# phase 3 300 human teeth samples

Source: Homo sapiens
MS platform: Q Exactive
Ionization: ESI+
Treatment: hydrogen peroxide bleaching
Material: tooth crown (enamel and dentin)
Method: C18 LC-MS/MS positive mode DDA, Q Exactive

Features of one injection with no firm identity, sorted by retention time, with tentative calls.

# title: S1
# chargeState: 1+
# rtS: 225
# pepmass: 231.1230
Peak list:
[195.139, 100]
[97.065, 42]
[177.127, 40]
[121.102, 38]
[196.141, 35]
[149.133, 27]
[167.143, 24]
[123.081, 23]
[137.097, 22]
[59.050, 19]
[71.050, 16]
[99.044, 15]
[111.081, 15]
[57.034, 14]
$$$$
Ion formula C11H19O5+; adduct and structure open. This ion alone may not settle the call. Estimated probability 0.98.
Fragment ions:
  57.034 = C3H5O+
  59.050 = C3H7O+
  71.050 = C4H7O+
  97.065 = C6H9O+
  99.044 = C5H7O2+
  111.081 = C7H11O+
  121.102 = C9H13+
  123.081 = C8H11O+
  137.097 = C9H13O+ loss of C2H6O4

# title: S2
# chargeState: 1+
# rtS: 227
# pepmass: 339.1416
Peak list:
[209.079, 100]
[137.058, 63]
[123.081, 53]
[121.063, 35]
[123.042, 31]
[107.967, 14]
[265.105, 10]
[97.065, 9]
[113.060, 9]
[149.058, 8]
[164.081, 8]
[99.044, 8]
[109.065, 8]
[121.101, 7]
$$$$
Likely formula C15H24O7 ([M+Na]+, ion C15H24NaO7+). Estimated probability 0.90.
Fragment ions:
  97.065 = C6H9O+
  99.044 = C5H7O2+
  109.065 = C7H9O+
  113.060 = C6H9O2+
  121.063 = C6H10NaO+
  121.101 = C9H13+
  123.042 = C5H8NaO2+
  123.081 = C8H11O+
  137.058 = C6H10NaO2+
  149.058 = C7H10NaO2+
  209.079 = C9H14NaO4+
  265.105 = C12H18NaO5+ loss of C3H6O2

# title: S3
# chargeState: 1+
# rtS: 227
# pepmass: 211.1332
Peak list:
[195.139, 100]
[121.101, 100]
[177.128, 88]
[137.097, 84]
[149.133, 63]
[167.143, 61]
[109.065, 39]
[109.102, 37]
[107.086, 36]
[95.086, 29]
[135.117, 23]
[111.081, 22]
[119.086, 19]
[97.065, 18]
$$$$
Ion formula C12H19O3+; adduct and structure open. Estimated probability 0.99.
Fragment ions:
  95.086 = C7H11+
  97.065 = C6H9O+
  107.086 = C8H11+
  109.065 = C7H9O+
  109.102 = C8H13+
  111.081 = C7H11O+
  119.086 = C9H11+ loss of C3H8O3
  121.101 = C9H13+ loss of C3H6O3
  135.117 = C10H15+ loss of C2H4O3
  137.097 = C9H13O+ loss of C3H6O2
  149.133 = C11H17+ loss of CH2O3
  167.143 = C11H19O+ loss of CO2

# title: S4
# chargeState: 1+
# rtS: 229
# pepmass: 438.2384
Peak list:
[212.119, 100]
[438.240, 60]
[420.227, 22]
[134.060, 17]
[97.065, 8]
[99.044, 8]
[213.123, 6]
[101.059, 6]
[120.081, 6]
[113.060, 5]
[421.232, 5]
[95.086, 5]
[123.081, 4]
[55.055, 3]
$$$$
Losses from the precursor: H2O to 420.227. Low-mass fragments fit 120.081 C8H10N+, 113.060 C6H9O2+, 99.044 C5H7O2+, 97.065 C6H9O+.

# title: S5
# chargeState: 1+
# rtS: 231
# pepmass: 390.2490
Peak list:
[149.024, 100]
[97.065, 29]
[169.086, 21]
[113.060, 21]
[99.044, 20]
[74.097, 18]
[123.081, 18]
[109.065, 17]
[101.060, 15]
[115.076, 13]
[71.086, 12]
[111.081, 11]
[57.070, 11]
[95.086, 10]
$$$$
Tentative composition C19H36NO7+. Estimated probability 0.81.
Fragment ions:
  57.070 = C4H9+
  71.086 = C5H11+
  95.086 = C7H11+
  97.065 = C6H9O+
  99.044 = C5H7O2+
  101.060 = C5H9O2+
  109.065 = C7H9O+
  111.081 = C7H11O+
  113.060 = C6H9O2+
  115.076 = C6H11O2+
  123.081 = C8H11O+
  149.024 = C8H5O3+
  169.086 = C9H13O3+

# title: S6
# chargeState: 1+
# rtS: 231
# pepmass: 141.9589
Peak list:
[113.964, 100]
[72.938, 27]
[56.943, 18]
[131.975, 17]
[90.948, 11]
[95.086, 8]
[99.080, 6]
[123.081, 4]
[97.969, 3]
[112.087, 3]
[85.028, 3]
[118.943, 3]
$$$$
Likely inorganic or metal-containing ion. Estimated probability 0.80.

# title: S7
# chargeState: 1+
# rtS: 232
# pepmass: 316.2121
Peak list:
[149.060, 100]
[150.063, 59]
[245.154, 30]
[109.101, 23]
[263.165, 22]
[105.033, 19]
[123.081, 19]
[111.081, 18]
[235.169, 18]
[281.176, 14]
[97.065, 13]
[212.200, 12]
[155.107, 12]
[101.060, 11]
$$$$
Tentative composition C16H30NO5+. Estimated probability 0.55.
Fragment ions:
  97.065 = C6H9O+
  101.060 = C5H9O2+
  105.033 = C7H5O+
  109.101 = C8H13+
  111.081 = C7H11O+
  123.081 = C8H11O+
  149.060 = C9H9O2+
  155.107 = C9H15O2+
  212.200 = C13H26NO+
  235.169 = C15H23O2+ loss of CH7NO3
  245.154 = C16H21O2+ loss of H9NO3
  263.165 = C16H23O3+ loss of 2 H2O + NH3
  281.176 = C16H25O4+ loss of H2O + NH3

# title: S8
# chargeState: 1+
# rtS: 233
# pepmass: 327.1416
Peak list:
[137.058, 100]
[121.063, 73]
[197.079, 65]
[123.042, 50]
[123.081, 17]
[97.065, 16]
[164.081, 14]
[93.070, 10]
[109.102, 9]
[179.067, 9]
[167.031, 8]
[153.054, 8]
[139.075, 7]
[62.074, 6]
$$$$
Likely formula C14H24O7 ([M+Na]+, ion C14H24NaO7+). Estimated probability 0.75.
Fragment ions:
  93.070 = C7H9+
  97.065 = C6H9O+
  109.102 = C8H13+
  121.063 = C6H10NaO+
  123.042 = C5H8NaO2+
  123.081 = C8H11O+
  137.058 = C6H10NaO2+
  139.075 = C8H11O2+
  167.031 = C6H8NaO4+
  179.067 = C8H12NaO3+
  197.079 = C8H14NaO4+

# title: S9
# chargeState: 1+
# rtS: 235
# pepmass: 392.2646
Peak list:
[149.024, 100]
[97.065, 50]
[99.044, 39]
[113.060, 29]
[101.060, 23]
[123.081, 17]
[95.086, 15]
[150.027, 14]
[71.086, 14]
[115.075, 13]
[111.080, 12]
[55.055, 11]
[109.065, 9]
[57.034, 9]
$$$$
Likely formula C19H34O7 ([M+NH4]+, ion C19H38NO7+). Estimated probability 0.88.
Fragment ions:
  55.055 = C4H7+
  57.034 = C3H5O+
  71.086 = C5H11+
  95.086 = C7H11+
  97.065 = C6H9O+
  99.044 = C5H7O2+
  101.060 = C5H9O2+
  109.065 = C7H9O+
  111.080 = C7H11O+
  113.060 = C6H9O2+
  115.075 = C6H11O2+
  123.081 = C8H11O+
  149.024 = C8H5O3+

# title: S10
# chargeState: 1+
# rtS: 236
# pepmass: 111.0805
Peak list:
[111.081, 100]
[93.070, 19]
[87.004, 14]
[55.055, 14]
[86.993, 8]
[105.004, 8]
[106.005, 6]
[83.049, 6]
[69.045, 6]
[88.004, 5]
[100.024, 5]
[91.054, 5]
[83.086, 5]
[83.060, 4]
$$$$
Ion formula C7H11O+; adduct and structure open.

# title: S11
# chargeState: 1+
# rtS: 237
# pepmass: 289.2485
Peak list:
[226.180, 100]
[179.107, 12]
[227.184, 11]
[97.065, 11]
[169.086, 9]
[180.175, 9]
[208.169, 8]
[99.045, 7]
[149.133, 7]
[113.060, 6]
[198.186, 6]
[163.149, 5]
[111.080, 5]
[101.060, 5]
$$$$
Formula candidates: C15H33N2O3+, score 0.27. Low-mass fragments fit 101.060 C5H9O2+, 97.065 C6H9O+.

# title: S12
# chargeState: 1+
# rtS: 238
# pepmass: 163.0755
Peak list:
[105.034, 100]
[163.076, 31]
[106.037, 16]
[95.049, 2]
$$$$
Likely formula C10H10O2 ([M+H]+, ion C10H11O2+). Estimated probability 0.88.
Structure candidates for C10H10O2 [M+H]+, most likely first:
  Allyl benzoate, C=CCOC(=O)c1ccccc1 (13%)
  Benzoylacetone, CC(=O)CC(=O)c1ccccc1 (13%)
  1-(7-methoxycyclohepta-1,3,4,6-tetraen-1-yl)ethanone, COC1=CC=C=CC=C1C(C)=O (13%)
  none of these (61%)
Fragment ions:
  105.034 = C7H5O+ loss of C3H6O
  163.076 = C10H11O2+ precursor

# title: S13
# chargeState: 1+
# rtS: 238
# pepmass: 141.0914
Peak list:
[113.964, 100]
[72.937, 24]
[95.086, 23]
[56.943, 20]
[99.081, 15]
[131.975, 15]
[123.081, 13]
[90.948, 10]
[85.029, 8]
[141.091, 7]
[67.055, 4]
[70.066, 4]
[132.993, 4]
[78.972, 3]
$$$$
Likely formula C8H12O2 ([M+H]+, ion C8H13O2+). Some main peaks are unassigned, so the spectrum may be mixed.

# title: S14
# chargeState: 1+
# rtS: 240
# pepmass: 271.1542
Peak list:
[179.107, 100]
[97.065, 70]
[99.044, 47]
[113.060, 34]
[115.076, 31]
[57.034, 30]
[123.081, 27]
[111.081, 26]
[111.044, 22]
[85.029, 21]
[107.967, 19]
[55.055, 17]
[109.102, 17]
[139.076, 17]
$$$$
Likely formula C14H22O5 ([M+H]+, ion C14H23O5+). Estimated probability 0.87.
Fragment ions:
  55.055 = C4H7+
  57.034 = C3H5O+
  85.029 = C4H5O2+
  97.065 = C6H9O+
  99.044 = C5H7O2+
  109.102 = C8H13+
  111.044 = C6H7O2+
  111.081 = C7H11O+
  113.060 = C6H9O2+
  115.076 = C6H11O2+
  123.081 = C8H11O+
  139.076 = C8H11O2+
  179.107 = C11H15O2+ loss of C3H8O3

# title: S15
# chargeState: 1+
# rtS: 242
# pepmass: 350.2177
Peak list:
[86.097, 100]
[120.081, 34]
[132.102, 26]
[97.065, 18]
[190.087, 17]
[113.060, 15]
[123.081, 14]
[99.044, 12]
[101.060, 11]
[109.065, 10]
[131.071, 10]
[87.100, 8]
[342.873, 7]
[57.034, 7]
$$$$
Likely formula C16H31NO7 ([M+H]+, ion C16H32NO7+). Estimated probability 0.77.
Fragment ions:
  57.034 = C3H5O+
  86.097 = C5H12N+
  97.065 = C6H9O+
  99.044 = C5H7O2+
  101.060 = C5H9O2+
  109.065 = C7H9O+
  113.060 = C6H9O2+
  120.081 = C8H10N+
  123.081 = C8H11O+
  131.071 = C6H11O3+
  132.102 = C6H14NO2+
  190.087 = C11H12NO2+

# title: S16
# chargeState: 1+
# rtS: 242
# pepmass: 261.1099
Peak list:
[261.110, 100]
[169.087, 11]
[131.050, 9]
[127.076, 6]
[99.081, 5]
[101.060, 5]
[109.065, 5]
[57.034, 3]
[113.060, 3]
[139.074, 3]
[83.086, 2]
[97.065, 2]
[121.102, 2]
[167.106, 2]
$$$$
Likely formula C13H18O4 ([M+Na]+, ion C13H18NaO4+). A better scan would help confirm this. Estimated probability 0.75.
Fragment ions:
  57.034 = C3H5O+
  83.086 = C6H11+
  97.065 = C6H9O+
  99.081 = C6H11O+
  101.060 = C5H9O2+
  109.065 = C7H9O+
  113.060 = C6H9O2+
  121.102 = C9H13+
  127.076 = C7H11O2+
  131.050 = C9H7O+
  139.074 = C6H12NaO2+
  167.106 = C10H15O2+ loss of C3H3NaO2
  169.087 = C9H13O3+ loss of C4H5NaO
  261.110 = C13H18NaO4+ precursor

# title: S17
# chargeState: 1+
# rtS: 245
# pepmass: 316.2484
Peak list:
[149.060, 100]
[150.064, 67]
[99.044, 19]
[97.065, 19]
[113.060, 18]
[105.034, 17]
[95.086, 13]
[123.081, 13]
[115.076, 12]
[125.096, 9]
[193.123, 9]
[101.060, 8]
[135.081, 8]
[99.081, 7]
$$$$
Tentative composition C17H34NO4+. Estimated probability 0.55.
Fragment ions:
  95.086 = C7H11+
  97.065 = C6H9O+
  99.044 = C5H7O2+
  99.081 = C6H11O+
  101.060 = C5H9O2+
  105.034 = C7H5O+
  113.060 = C6H9O2+
  115.076 = C6H11O2+
  123.081 = C8H11O+
  125.096 = C8H13O+
  135.081 = C9H11O+
  149.060 = C9H9O2+

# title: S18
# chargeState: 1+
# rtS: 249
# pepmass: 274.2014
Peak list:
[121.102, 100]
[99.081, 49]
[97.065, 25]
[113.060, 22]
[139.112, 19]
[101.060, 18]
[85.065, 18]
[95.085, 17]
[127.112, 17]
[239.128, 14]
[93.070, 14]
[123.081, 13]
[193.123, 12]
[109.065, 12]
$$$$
Likely formula C14H24O4 ([M+NH4]+, ion C14H28NO4+). Estimated probability 0.83.
Fragment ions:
  85.065 = C5H9O+
  93.070 = C7H9+
  95.085 = C7H11+
  97.065 = C6H9O+
  99.081 = C6H11O+
  101.060 = C5H9O2+
  109.065 = C7H9O+
  113.060 = C6H9O2+
  121.102 = C9H13+
  123.081 = C8H11O+
  127.112 = C8H15O+
  139.112 = C9H15O+
  193.123 = C12H17O2+ loss of C2H11NO2

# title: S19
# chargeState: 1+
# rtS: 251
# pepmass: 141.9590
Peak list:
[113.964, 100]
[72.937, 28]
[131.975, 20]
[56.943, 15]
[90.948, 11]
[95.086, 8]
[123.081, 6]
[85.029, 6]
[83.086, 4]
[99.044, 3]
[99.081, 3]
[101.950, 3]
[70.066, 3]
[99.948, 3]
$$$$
Likely inorganic or metal-containing ion. Estimated probability 0.80.

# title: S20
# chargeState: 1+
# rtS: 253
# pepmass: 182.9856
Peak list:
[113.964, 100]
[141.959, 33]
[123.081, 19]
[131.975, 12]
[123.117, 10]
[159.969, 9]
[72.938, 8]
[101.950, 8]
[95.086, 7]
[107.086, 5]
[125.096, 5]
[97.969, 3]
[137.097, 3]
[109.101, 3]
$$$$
Likely inorganic or metal-containing ion. Estimated probability 0.80.

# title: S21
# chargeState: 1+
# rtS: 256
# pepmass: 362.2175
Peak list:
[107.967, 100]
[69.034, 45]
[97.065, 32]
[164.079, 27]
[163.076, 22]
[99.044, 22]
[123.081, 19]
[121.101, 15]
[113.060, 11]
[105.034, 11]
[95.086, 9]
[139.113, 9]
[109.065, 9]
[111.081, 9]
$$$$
Tentative composition C17H32NO7+. Estimated probability 0.67.
Fragment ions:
  69.034 = C4H5O+
  95.086 = C7H11+
  97.065 = C6H9O+
  99.044 = C5H7O2+
  105.034 = C7H5O+
  109.065 = C7H9O+
  111.081 = C7H11O+
  113.060 = C6H9O2+
  121.101 = C9H13+
  123.081 = C8H11O+
  139.113 = C9H15O+
  163.076 = C10H11O2+

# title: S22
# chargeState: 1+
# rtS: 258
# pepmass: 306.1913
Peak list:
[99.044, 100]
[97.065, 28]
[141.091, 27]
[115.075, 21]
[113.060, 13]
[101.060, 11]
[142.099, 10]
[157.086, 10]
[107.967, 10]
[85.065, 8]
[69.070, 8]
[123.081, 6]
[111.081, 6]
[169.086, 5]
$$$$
Likely formula C14H24O6 ([M+NH4]+, ion C14H28NO6+). Estimated probability 0.82.
Fragment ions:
  69.070 = C5H9+
  85.065 = C5H9O+
  97.065 = C6H9O+
  99.044 = C5H7O2+
  101.060 = C5H9O2+
  111.081 = C7H11O+
  113.060 = C6H9O2+
  115.075 = C6H11O2+
  123.081 = C8H11O+
  141.091 = C8H13O2+
  157.086 = C8H13O3+

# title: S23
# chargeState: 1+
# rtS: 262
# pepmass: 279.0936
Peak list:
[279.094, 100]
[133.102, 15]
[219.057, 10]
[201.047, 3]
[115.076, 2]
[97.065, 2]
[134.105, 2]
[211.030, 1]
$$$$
Ion formula C18H16OP+; adduct and structure open.

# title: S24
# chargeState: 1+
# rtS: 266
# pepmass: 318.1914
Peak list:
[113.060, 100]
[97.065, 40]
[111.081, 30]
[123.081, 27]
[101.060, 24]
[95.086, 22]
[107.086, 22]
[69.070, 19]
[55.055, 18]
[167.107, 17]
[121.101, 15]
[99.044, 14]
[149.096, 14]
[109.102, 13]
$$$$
Likely formula C15H24O6 ([M+NH4]+, ion C15H28NO6+). Estimated probability 0.89.
Fragment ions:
  55.055 = C4H7+
  69.070 = C5H9+
  95.086 = C7H11+
  97.065 = C6H9O+
  99.044 = C5H7O2+
  101.060 = C5H9O2+
  107.086 = C8H11+
  109.102 = C8H13+
  111.081 = C7H11O+
  113.060 = C6H9O2+
  121.101 = C9H13+
  123.081 = C8H11O+
  149.096 = C10H13O+
  167.107 = C10H15O2+

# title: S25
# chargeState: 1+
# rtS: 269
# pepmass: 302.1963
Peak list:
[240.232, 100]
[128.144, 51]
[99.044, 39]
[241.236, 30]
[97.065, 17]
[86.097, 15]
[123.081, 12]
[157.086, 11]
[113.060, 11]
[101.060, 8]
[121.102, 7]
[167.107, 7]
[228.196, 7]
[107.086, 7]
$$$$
Tentative composition C15H28NO5+. Estimated probability 0.80.
Fragment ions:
  86.097 = C5H12N+
  97.065 = C6H9O+
  99.044 = C5H7O2+
  101.060 = C5H9O2+
  107.086 = C8H11+
  113.060 = C6H9O2+
  121.102 = C9H13+
  123.081 = C8H11O+
  128.144 = C8H18N+
  157.086 = C8H13O3+
  167.107 = C10H15O2+
  228.196 = C13H26NO2+ loss of C2H2O3

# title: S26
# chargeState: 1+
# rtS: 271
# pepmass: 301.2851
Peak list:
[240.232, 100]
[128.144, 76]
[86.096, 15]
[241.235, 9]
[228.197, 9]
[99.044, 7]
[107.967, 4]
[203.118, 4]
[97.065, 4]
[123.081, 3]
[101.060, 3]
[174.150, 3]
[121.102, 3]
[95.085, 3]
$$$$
Tentative composition C17H37N2O2+. Estimated probability 0.75.
Fragment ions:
  86.096 = C5H12N+
  99.044 = C5H7O2+
  128.144 = C8H18N+
  228.197 = C13H26NO2+ loss of C4H11N
  240.232 = C15H30NO+ loss of C2H7NO

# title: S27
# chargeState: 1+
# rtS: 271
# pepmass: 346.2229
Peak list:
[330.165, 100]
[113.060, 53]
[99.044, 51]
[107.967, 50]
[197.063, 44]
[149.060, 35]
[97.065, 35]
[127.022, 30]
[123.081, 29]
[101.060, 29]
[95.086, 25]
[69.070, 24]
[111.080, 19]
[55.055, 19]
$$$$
Likely formula C17H28O6 ([M+NH4]+, ion C17H32NO6+). A better scan would help confirm this. Estimated probability 0.86.
Fragment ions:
  55.055 = C4H7+
  69.070 = C5H9+
  95.086 = C7H11+
  97.065 = C6H9O+
  99.044 = C5H7O2+
  101.060 = C5H9O2+
  111.080 = C7H11O+
  113.060 = C6H9O2+
  123.081 = C8H11O+
  149.060 = C9H9O2+

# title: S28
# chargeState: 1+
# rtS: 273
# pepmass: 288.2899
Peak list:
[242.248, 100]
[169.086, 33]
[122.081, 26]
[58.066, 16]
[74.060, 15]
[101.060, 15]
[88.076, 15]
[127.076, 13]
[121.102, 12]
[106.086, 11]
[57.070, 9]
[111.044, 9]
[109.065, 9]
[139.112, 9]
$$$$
Tentative composition C17H38NO2+. Estimated probability 0.89.
Fragment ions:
  57.070 = C4H9+
  58.066 = C3H8N+
  74.060 = C3H8NO+
  88.076 = C4H10NO+
  101.060 = C5H9O2+
  106.086 = C4H12NO2+
  121.102 = C9H13+
  139.112 = C9H15O+
  242.248 = C15H32NO+ loss of C2H6O

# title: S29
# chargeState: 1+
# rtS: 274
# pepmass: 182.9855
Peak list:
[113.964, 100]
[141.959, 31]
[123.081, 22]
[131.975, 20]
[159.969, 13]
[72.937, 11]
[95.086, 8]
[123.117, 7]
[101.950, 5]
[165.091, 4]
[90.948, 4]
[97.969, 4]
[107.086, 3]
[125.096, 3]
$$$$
Likely inorganic or metal-containing ion. Estimated probability 0.80.
